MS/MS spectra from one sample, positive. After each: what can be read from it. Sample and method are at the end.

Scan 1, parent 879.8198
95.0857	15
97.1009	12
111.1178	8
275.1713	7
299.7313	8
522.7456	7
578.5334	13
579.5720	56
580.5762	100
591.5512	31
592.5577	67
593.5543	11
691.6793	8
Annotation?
Tentative composition C55H108NO6+. What was isolated is the M+1 isotope of that ion. The spectrum may be mixed. It comes off at 21.7 min. Energy setting: 30.

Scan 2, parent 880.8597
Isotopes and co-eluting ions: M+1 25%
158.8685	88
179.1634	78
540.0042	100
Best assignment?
Tentative composition C56H112NO5+. What was isolated is the M+2 isotope of that ion. It comes off at 21.7 min. Energy setting: 30.

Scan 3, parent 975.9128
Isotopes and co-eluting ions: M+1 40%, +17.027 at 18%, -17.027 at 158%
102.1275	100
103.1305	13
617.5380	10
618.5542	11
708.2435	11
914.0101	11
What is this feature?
Ion formula C62H120NO6+; adduct and structure open. Class: Glycerolipids. What was isolated is the M+1 isotope of that ion. It comes off at 21.6 min. Energy setting: 30.

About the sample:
Organism or sample type: Caenorhabditis elegans
Mass spectrometer: Thermo Orbitrap ID-X Tribrid
Study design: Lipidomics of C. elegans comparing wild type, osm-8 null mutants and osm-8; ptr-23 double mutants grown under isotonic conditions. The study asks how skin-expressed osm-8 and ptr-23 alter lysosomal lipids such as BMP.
Time: day 1 adult
Material: whole worms (day 1 adults)
Method: positive mode lipidomics, C18
Genotype: wild type
Medium: NGM plates with OP50, 51 mM NaCl
Data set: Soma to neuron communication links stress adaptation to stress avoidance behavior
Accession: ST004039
